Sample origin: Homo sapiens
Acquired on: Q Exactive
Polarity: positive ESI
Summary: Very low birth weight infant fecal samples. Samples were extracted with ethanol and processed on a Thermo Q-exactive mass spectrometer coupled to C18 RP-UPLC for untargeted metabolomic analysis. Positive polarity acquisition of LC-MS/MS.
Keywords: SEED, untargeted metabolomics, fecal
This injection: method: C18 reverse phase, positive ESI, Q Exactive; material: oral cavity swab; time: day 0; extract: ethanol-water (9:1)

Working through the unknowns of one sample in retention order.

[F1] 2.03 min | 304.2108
mz[99.0441]=100 (C5H7O2+); mz[125.0962]=73; mz[176.1183]=69; mz[137.0598]=45 (C8H9O2+); mz[107.0855]=45 (C8H11+); mz[163.1118]=36 (C11H15O+); mz[123.0806]=35; mz[143.1069]=34 (C8H15O2+); mz[251.1279]=34; mz[181.1224]=31; mz[220.1084]=30; mz[71.0494]=28 (C4H7O+); mz[111.0804]=28 (C7H11O+); mz[97.0649]=27 (C6H9O+); mz[269.1378]=27; mz[109.0648]=26 (C7H9O+); mz[223.1328]=24 (C13H19O3+ (C2H11NO2 lost)); mz[249.1851]=24; mz[95.0855]=24 (C7H11+); mz[174.1027]=24; mz[125.0599]=24 (C7H9O2+); mz[241.1438]=24 (C13H21O4+ (C2H9NO lost))
-> Likely formula C15H26O5 ([M+NH4]+, ion C15H30NO5+). Another ion of the same compound would help confirm this.

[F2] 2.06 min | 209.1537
mz[151.1119]=100 (C10H15O+ (C3H6O lost)); mz[123.0804]=94; mz[149.0599]=54; mz[99.0804]=52 (C6H11O+); mz[71.0495]=42 (C4H7O+); mz[133.1012]=41 (C10H13+ (C3H8O2 lost)); mz[121.0648]=41 (C8H9O+ (C5H12O lost)); mz[99.0441]=36 (C5H7O2+); mz[93.0699]=34 (C7H9+); mz[177.0547]=31; mz[123.1168]=30 (C9H15+ (C4H6O2 lost)); mz[209.1538]=29 (C13H21O2+ precursor); mz[69.0338]=28 (C4H5O+); mz[149.0962]=27 (C10H13O+ (C3H8O lost)); mz[107.0855]=25 (C8H11+); mz[106.0413]=24 (C7H6O+•); mz[121.1012]=23; mz[125.0961]=23; mz[150.1001]=22; mz[109.0648]=21 (C7H9O+); mz[153.0911]=21 (C9H13O2+ (C4H8 lost)); mz[191.1431]=21 (C13H19O+ (H2O lost))
-> Likely formula C13H20O2 ([M+H]+, ion C13H21O2+).
Structure candidates for C13H20O2 [M+H]+, most likely first: CC(=O)C=CC12OC1(C)CCCC2(C)C: 12%; 3,5,5-trimethyl-4-(3-oxobutyl)cyclohex-2-en-1-one, CC(=O)CCC1C(C)=CC(=O)CC1(C)C: 9%; other: 79%

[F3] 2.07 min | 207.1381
mz[149.0963]=100 (C10H13O+ (C3H6O lost)); mz[207.1381]=51 (C13H19O2+ precursor); mz[165.1275]=22 (C11H17O+ (C2H2O lost)); mz[107.0855]=15 (C8H11+); mz[147.1169]=14 (C11H15+ (C2H4O2 lost)); mz[189.1274]=13 (C13H17O+ (H2O lost)); mz[119.0856]=13 (C9H11+ (C4H8O2 lost)); mz[150.0995]=12; mz[123.0804]=11; mz[121.1012]=11; mz[147.0806]=11 (C10H11O+ (C3H8O lost)); mz[161.0963]=11 (C11H13O+ (C2H6O lost)); mz[131.0856]=9 (C10H11+ (C3H8O2 lost)); mz[99.0441]=9 (C5H7O2+); mz[109.0648]=9 (C7H9O+ (C6H10O lost)); mz[105.0699]=9 (C8H9+); mz[179.0704]=8; mz[123.1168]=7 (C9H15+ (C4H4O2 lost)); mz[73.0651]=7 (C4H9O+); mz[189.0911]=6; mz[93.0699]=6 (C7H9+); mz[133.1012]=6 (C10H13+ (C3H6O2 lost))
-> Likely formula C13H18O2 ([M+H]+, ion C13H19O2+).
Structure candidates for C13H18O2 [M+H]+, most likely first: 4-Oxo-b-ionone, CC(=O)C=CC1=C(C)C(=O)CCC1(C)C: 7%; CC1=CCC2(O1)C(C)=CC(=O)CC2(C)C: 6%; 3,5,5-trimethyl-4-[(E)-3-oxobut-1-enyl]cyclohex-3-en-1-one, CC(=O)C=CC1=C(C)CC(=O)CC1(C)C: 5%; other: 82%

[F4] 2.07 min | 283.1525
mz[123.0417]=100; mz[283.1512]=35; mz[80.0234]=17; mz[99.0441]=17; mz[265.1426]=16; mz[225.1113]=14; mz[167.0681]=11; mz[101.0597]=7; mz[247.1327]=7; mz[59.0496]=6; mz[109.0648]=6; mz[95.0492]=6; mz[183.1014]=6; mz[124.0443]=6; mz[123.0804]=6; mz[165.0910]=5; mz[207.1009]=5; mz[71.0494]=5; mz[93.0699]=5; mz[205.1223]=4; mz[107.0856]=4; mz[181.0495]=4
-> Tentative composition C15H23O5+. Another ion of the same compound would help confirm this. Some main peaks are unassigned, so the spectrum may be mixed.

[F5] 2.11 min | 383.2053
mz[383.2040]=100 (C18H32NaO7+ precursor); mz[365.1940]=10 (C18H30NaO6+ (H2O lost)); mz[251.1256]=9 (C12H20NaO4+); mz[99.0441]=7 (C5H7O2+); mz[109.0648]=6 (C7H9O+); mz[123.0418]=6 (C5H8NaO2+); mz[137.0599]=6 (C8H9O2+); mz[140.0685]=5; mz[181.0499]=5 (C9H9O4+); mz[95.0491]=4 (C6H7O+); mz[123.0803]=4; mz[366.1982]=3; mz[107.0854]=3 (C8H11+); mz[163.0754]=3 (C10H11O2+); mz[203.1062]=3 (C13H15O2+); mz[135.0803]=3; mz[125.0961]=3; mz[165.0910]=3 (C10H13O2+); mz[153.0905]=3 (C9H13O2+); mz[95.0856]=3 (C7H11+); mz[111.0805]=3 (C7H11O+); mz[125.0599]=3 (C7H9O2+)
-> Tentative composition C18H32NaO7+.

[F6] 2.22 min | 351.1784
mz[351.1783]=100 (C17H28NaO6+ precursor); mz[99.0441]=10 (C5H7O2+); mz[125.0961]=7; mz[59.0496]=6 (C3H7O+); mz[107.0855]=6 (C8H11+); mz[183.1017]=6 (C10H15O3+); mz[135.1167]=6 (C10H15+); mz[85.0285]=5 (C4H5O2+); mz[93.0699]=5 (C7H9+); mz[333.2061]=4; mz[109.0648]=4 (C7H9O+); mz[167.1069]=4 (C10H15O2+); mz[149.0959]=4 (C10H13O+); mz[123.0804]=4; mz[195.1017]=4 (C11H15O3+); mz[95.0855]=4 (C7H11+); mz[101.0597]=4 (C5H9O2+); mz[192.0651]=3; mz[135.0805]=3; mz[153.0909]=3 (C9H13O2+); mz[81.0700]=3 (C6H9+); mz[95.0492]=3 (C6H7O+)
-> Likely formula C17H28O6 ([M+Na]+, ion C17H28NaO6+). This scan alone may not settle the call.

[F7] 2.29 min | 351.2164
mz[351.2158]=100 (C20H31O5+ precursor); mz[293.1725]=22; mz[99.0441]=19 (C5H7O2+); mz[210.0763]=16; mz[125.0961]=14; mz[109.0648]=12 (C7H9O+); mz[107.0491]=11 (C7H7O+); mz[333.1673]=10; mz[107.0855]=10 (C8H11+); mz[333.2064]=9 (C20H29O4+ (H2O lost)); mz[195.1015]=9 (C11H15O3+); mz[123.0803]=9; mz[183.1017]=9 (C10H15O3+); mz[149.0962]=8 (C10H13O+); mz[167.1067]=8 (C10H15O2+); mz[95.0855]=8 (C7H11+); mz[165.0912]=8 (C10H13O2+); mz[97.0648]=8 (C6H9O+); mz[101.0597]=7 (C5H9O2+); mz[135.0803]=7; mz[223.1320]=7 (C13H19O3+); mz[93.0698]=7 (C7H9+)
-> Composition C20H31O5+; not identified further. This scan alone may not settle the call.

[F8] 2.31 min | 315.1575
mz[107.0491]=100 (C7H7O+); mz[133.0648]=63 (C9H9O+); mz[149.0598]=33 (C9H9O2+); mz[283.0959]=12; mz[279.1367]=12 (C19H19O2+ (2 H2O lost)); mz[237.0910]=11 (C16H13O2+ (C3H10O2 lost)); mz[238.0946]=8; mz[223.0755]=7; mz[211.0754]=7 (C14H11O2+); mz[108.0524]=7; mz[99.0440]=6 (C5H7O2+); mz[134.0681]=6; mz[191.1065]=5 (C12H15O2+); mz[105.0335]=5 (C7H5O+); mz[177.0909]=5 (C11H13O2+); mz[161.0598]=4; mz[150.0631]=4; mz[95.0855]=4; mz[263.1635]=3; mz[284.1004]=3; mz[261.1268]=3; mz[105.0699]=3
-> Likely Platyphyllonol, O=C(CCc1ccc(O)cc1)CC(O)CCc1ccc(O)cc1 or a close isomer (C19H22O4, [M+H]+).
Structure candidates for C19H22O4 [M+H]+, most likely first: Platyphyllonol, O=C(CCc1ccc(O)cc1)CC(O)CCc1ccc(O)cc1: 36%; other: 64%

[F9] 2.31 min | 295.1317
mz[237.0910]=100 (C16H13O2+ (C3H6O lost)); mz[99.0440]=32 (C5H7O2+); mz[125.0961]=23; mz[135.0804]=22; mz[107.0855]=19 (C8H11+); mz[238.0943]=19; mz[95.0855]=19 (C7H11+); mz[159.1169]=18 (C12H15+); mz[211.0754]=18 (C14H11O2+ (C5H8O lost)); mz[123.0804]=15; mz[109.0648]=15 (C7H9O+); mz[93.0699]=15 (C7H9+); mz[133.1011]=14 (C10H13+); mz[295.1286]=14; mz[173.1325]=13; mz[99.0804]=13 (C6H11O+); mz[71.0494]=13 (C4H7O+); mz[199.0753]=12 (C13H11O2+ (C6H8O lost)); mz[219.0805]=11 (C16H11O+ (C3H8O2 lost)); mz[119.0855]=11 (C9H11+); mz[137.0961]=10 (C9H13O+); mz[111.0804]=9 (C7H11O+)
-> Likely formula C19H18O3 ([M+H]+, ion C19H19O3+).
Structure candidates for C19H18O3 [M+H]+, most likely first: O=C1C=CCCc2ccc(O)c(c2)-c2cc(ccc2O)CC1: 7%; O=C1C=CCCCc2ccc(O)c(c2)-c2cc(ccc2O)C1: 4%; other: 89%

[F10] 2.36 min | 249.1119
mz[249.1120]=100 (C14H17O4+ precursor); mz[164.1435]=46; mz[159.0805]=26 (C11H11O+ (C3H6O3 lost)); mz[187.0754]=20 (C12H11O2+ (C2H6O2 lost)); mz[87.0441]=20 (C4H7O2+); mz[131.0855]=13 (C10H11+); mz[189.0910]=11 (C12H13O2+ (C2H4O2 lost)); mz[204.0782]=10 (C12H12O3+•); mz[231.1017]=10 (C14H15O3+ (H2O lost)); mz[161.0962]=10 (C11H13O+ (C3H4O3 lost)); mz[163.1118]=9 (C11H15O+ (C3H2O3 lost)); mz[129.0699]=8 (C10H9+); mz[107.0491]=7 (C7H7O+); mz[171.0804]=6 (C12H11O+ (C2H6O3 lost)); mz[157.0649]=5 (C11H9O+ (C3H8O3 lost)); mz[204.1019]=4; mz[97.0649]=4 (C6H9O+); mz[221.1174]=4 (C13H17O3+ (CO lost)); mz[143.0856]=4 (C11H11+); mz[145.0650]=4 (C10H9O+); mz[160.0839]=3; mz[216.0781]=3
-> Composition C14H17O4+; not identified further.

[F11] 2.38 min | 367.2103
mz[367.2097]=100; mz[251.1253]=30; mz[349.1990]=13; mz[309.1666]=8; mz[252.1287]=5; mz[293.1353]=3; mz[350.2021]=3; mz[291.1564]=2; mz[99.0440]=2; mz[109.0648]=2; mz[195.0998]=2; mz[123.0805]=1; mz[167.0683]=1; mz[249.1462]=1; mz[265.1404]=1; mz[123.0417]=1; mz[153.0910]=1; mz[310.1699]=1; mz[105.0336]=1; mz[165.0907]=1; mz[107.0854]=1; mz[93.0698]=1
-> Likely magnesium adduct ion: MgC16H36O5Cl+.

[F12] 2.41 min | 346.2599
mz[99.0440]=100 (C5H7O2+); mz[107.0855]=93 (C8H11+); mz[127.0753]=92 (C7H11O2+); mz[143.1067]=82 (C8H15O2+); mz[125.0960]=82; mz[153.0910]=74 (C9H13O2+); mz[275.2003]=67 (C18H27O2+ (H9NO3 lost)); mz[193.1586]=63; mz[293.2106]=62 (C18H29O3+ (2 H2O + NH3 lost)); mz[59.0496]=61 (C3H7O+); mz[293.1744]=51; mz[93.0699]=51 (C7H9+); mz[175.1481]=50 (C13H19+); mz[71.0494]=48 (C4H7O+); mz[95.0855]=42 (C7H11+); mz[147.1168]=42 (C11H15+); mz[149.0961]=42 (C10H13O+); mz[257.1898]=42 (C18H25O+ (H11NO4 lost)); mz[109.0647]=41 (C7H9O+); mz[133.1011]=40 (C10H13+); mz[119.0855]=40 (C9H11+); mz[81.0700]=39 (C6H9+)
-> Likely formula C18H32O5 ([M+NH4]+, ion C18H36NO5+).

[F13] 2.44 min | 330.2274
mz[277.1795]=100 (C17H25O3+ (2 H2O + NH3 lost)); mz[125.0598]=59 (C7H9O2+); mz[167.1432]=56 (C11H19O+); mz[213.1122]=51 (C11H17O4+); mz[195.1016]=34; mz[151.0755]=26 (C9H11O2+); mz[149.1326]=26 (C11H17+); mz[107.0856]=24 (C8H11+); mz[109.1012]=24 (C8H13+); mz[153.0911]=22 (C9H13O2+); mz[167.1068]=21 (C10H15O2+); mz[95.0855]=20 (C7H11+); mz[71.0494]=19 (C4H7O+); mz[209.1172]=18; mz[93.0699]=17 (C7H9+); mz[259.1691]=16 (C17H23O2+ (H9NO3 lost)); mz[295.1892]=16 (C17H27O4+ (H2O + NH3 lost)); mz[278.1830]=16; mz[125.0961]=15; mz[127.1117]=14 (C8H15O+); mz[191.1068]=14; mz[155.1067]=13 (C9H15O2+)
-> Likely formula C17H28O5 ([M+NH4]+, ion C17H32NO5+).

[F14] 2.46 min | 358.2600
mz[102.0914]=100 (C5H12NO+); mz[153.0911]=59 (C9H13O2+); mz[167.1432]=45 (C11H19O+); mz[358.2594]=38 (C19H36NO5+ precursor); mz[125.0962]=33; mz[109.0649]=32 (C7H9O+); mz[107.0856]=31 (C8H11+); mz[95.0856]=29 (C7H11+); mz[99.0441]=28 (C5H7O2+); mz[81.0701]=25 (C6H9+); mz[135.0804]=24; mz[93.0699]=24 (C7H9+); mz[71.0495]=23 (C4H7O+); mz[137.0598]=23 (C8H9O2+); mz[123.1168]=23 (C9H15+); mz[127.0753]=22 (C7H11O2+); mz[123.0804]=22; mz[111.0804]=20 (C7H11O+); mz[295.1896]=20 (C17H27O4+ (C2H9NO lost)); mz[155.1067]=20 (C9H15O2+); mz[95.0491]=20 (C6H7O+); mz[97.0649]=19 (C6H9O+)
-> Tentative composition C19H36NO5+. This scan alone may not settle the call.

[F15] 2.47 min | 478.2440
mz[281.1533]=100 (C19H21O2+); mz[85.0285]=70 (C4H5O2+); mz[107.0492]=54 (C7H7O+); mz[121.0285]=45 (C7H5O2+); mz[133.0648]=45 (C9H9O+); mz[145.0496]=28 (C6H9O4+); mz[187.1119]=23 (C13H15O+); mz[211.0756]=22 (C14H11O2+); mz[97.0285]=21 (C5H5O2+); mz[282.1566]=20; mz[147.0805]=18 (C10H11O+); mz[127.0390]=18 (C6H7O3+); mz[117.0698]=14 (C9H9+); mz[123.0440]=13 (C7H7O2+); mz[225.0913]=13 (C15H13O2+); mz[171.1168]=12 (C13H15+); mz[180.0867]=12 (C6H14NO5+); mz[161.0963]=12 (C11H13O+); mz[279.1377]=11; mz[69.0338]=10 (C4H5O+); mz[159.0806]=9 (C11H11O+); mz[163.0752]=8 (C10H11O2+)
-> [M+NH4]+ of C25H32O8; a weak lead is Aceroside I, OCC1OC(Oc2ccc3cc2Oc2ccc(cc2)CCC(O)CCCC3)C(O)C(O)C1O or something close to it.
Structure candidates for C25H32O8 [M+NH4]+, most likely first: Aceroside I, OCC1OC(Oc2ccc3cc2Oc2ccc(cc2)CCC(O)CCCC3)C(O)C(O)C1O: 20%; Aceroside B1, OCC1OC(Oc2ccc3cc2Oc2ccc(cc2)CCCCC(O)CC3)C(O)C(O)C1O: 10%; OCC1OC(Oc2cc3ccc2Oc2ccc(cc2)CCC(O)CCCC3)C(O)C(O)C1O: 3%; other: 67%

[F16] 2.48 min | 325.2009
mz[241.0859]=100; mz[267.1013]=87; mz[59.0496]=85 (C3H7O+); mz[225.0548]=59; mz[309.1114]=33; mz[99.0441]=28 (C5H7O2+); mz[107.0855]=22 (C8H11+); mz[125.0961]=21; mz[95.0855]=20 (C7H11+); mz[242.0894]=19; mz[109.0648]=18 (C7H9O+); mz[93.0699]=18 (C7H9+); mz[268.1043]=17; mz[143.1067]=16 (C8H15O2+); mz[71.0494]=16 (C4H7O+); mz[123.0805]=15; mz[199.0757]=14; mz[95.0491]=14 (C6H7O+); mz[107.0491]=13 (C7H7O+); mz[223.0758]=13; mz[267.0658]=12; mz[183.1017]=12 (C10H15O3+)
-> Composition C18H29O5+; not identified further. This scan alone may not settle the call.

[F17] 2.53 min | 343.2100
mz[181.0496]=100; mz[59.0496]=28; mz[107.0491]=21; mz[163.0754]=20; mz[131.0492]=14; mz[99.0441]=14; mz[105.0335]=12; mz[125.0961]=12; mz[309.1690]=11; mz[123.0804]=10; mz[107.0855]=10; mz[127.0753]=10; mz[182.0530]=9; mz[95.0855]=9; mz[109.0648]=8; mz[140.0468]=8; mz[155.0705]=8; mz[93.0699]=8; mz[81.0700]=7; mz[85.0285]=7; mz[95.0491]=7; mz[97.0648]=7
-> Reads as metal adduct ion.

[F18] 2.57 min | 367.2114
mz[367.2097]=100 (C20H31O6+ precursor); mz[99.0441]=30 (C5H7O2+); mz[165.0896]=20; mz[109.0648]=12 (C7H9O+); mz[349.2001]=11 (C20H29O5+ (H2O lost)); mz[123.0804]=9; mz[93.0700]=9 (C7H9+); mz[107.0855]=9 (C8H11+); mz[71.0494]=8 (C4H7O+); mz[95.0492]=8 (C6H7O+); mz[125.0962]=8; mz[95.0855]=8 (C7H11+); mz[183.1015]=7 (C10H15O3+); mz[119.0856]=7 (C9H11+); mz[137.0963]=6 (C9H13O+); mz[225.1105]=6 (C12H17O4+); mz[135.0805]=6; mz[127.0755]=6 (C7H11O2+); mz[309.1673]=6; mz[111.0804]=6 (C7H11O+); mz[125.0597]=6 (C7H9O2+); mz[81.0701]=6 (C6H9+)
-> Likely formula C20H30O6 ([M+H]+, ion C20H31O6+). This scan alone may not settle the call.

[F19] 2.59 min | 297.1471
mz[137.0598]=100 (C8H9O2+); mz[133.0649]=90 (C9H9O+); mz[225.0912]=78 (C15H13O2+ (C4H8O lost)); mz[135.0441]=75 (C8H7O2+); mz[107.0492]=65 (C7H7O+); mz[297.1463]=53 (C19H21O3+ precursor); mz[279.1374]=45 (C19H19O2+ (H2O lost)); mz[144.0935]=26 (C11H12+•); mz[109.0649]=24 (C7H9O+); mz[119.0492]=22 (C8H7O+); mz[91.0543]=21 (C7H7+); mz[129.0699]=20 (C10H9+); mz[120.0573]=19 (C8H8O+•); mz[111.0805]=18 (C7H11O+); mz[117.0700]=18 (C9H9+); mz[227.1068]=16 (C15H15O2+ (C4H6O lost)); mz[121.0652]=15 (C8H9O+); mz[147.0806]=14 (C10H11O+); mz[226.0945]=13; mz[131.0492]=13 (C9H7O+); mz[253.1222]=13 (C17H17O2+ (C2H4O lost)); mz[67.0546]=11 (C5H7+)
-> Likely formula C19H20O3 ([M+H]+, ion C19H21O3+). This scan alone may not settle the call.

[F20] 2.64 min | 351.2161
mz[351.2145]=100 (C18H32NaO5+ precursor); mz[99.0440]=4 (C5H7O2+); mz[153.0910]=3 (C9H13O2+); mz[109.0648]=2 (C7H9O+); mz[125.0960]=2; mz[211.1324]=2 (C12H19O3+); mz[93.0698]=2 (C7H9+); mz[193.1223]=2 (C12H17O2+); mz[107.0855]=2 (C8H11+); mz[123.0804]=2; mz[149.0962]=2 (C10H13O+); mz[333.2051]=2 (C18H30NaO4+ (H2O lost)); mz[95.0856]=2 (C7H11+); mz[149.0577]=2 (C7H10NaO2+); mz[81.0700]=1 (C6H9+); mz[135.0806]=1; mz[181.0498]=1; mz[71.0495]=1 (C4H7O+); mz[167.1069]=1 (C10H15O2+); mz[127.0754]=1 (C7H11O2+); mz[111.0802]=1 (C7H11O+); mz[85.0649]=1 (C5H9O+)
-> Likely formula C18H32O5 ([M+Na]+, ion C18H32NaO5+). Another ion of the same compound would help confirm this.

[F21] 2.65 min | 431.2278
mz[125.0962]=100; mz[123.0805]=94; mz[97.1012]=68 (C7H13+); mz[151.0755]=63 (C9H11O2+); mz[189.1122]=63 (C9H17O4+); mz[209.1173]=46 (C12H17O3+); mz[81.0700]=43 (C6H9+); mz[95.0855]=43 (C7H11+); mz[227.1278]=40 (C12H19O4+); mz[287.1484]=36 (C14H23O6+); mz[107.0856]=34 (C8H11+); mz[99.0441]=33 (C5H7O2+); mz[127.0753]=30 (C7H11O2+); mz[245.1378]=28 (C12H21O5+); mz[83.0856]=23 (C6H11+); mz[143.1068]=20 (C8H15O2+); mz[93.0699]=20 (C7H9+); mz[109.0649]=19 (C7H9O+); mz[105.0699]=19 (C8H9+); mz[153.0910]=18 (C9H13O2+); mz[55.0547]=17 (C4H7+); mz[127.1117]=17 (C8H15O+)
-> Tentative composition C21H35O9+.

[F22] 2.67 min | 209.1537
mz[149.0598]=100; mz[151.1118]=98 (C10H15O+ (C3H6O lost)); mz[121.0648]=79 (C8H9O+ (C5H12O lost)); mz[133.1012]=64 (C10H13+ (C3H8O2 lost)); mz[93.0699]=62 (C7H9+); mz[106.0413]=57 (C7H6O+•); mz[71.0494]=55 (C4H7O+); mz[107.0855]=48 (C8H11+); mz[123.0804]=47; mz[95.0855]=42 (C7H11+); mz[119.0855]=40 (C9H11+ (C4H10O2 lost)); mz[153.0910]=35 (C9H13O2+ (C4H8 lost)); mz[121.1011]=34; mz[177.0547]=34; mz[99.0440]=34 (C5H7O2+); mz[163.1118]=33 (C11H15O+ (C2H6O lost)); mz[85.0649]=33 (C5H9O+); mz[145.1012]=31 (C11H13+ (C2H8O2 lost)); mz[81.0700]=31 (C6H9+); mz[93.0335]=30 (C6H5O+); mz[135.1168]=30 (C10H15+ (C3H6O2 lost)); mz[125.0597]=29 (C7H9O2+ (C6H12 lost))
-> Likely formula C13H20O2 ([M+H]+, ion C13H21O2+).
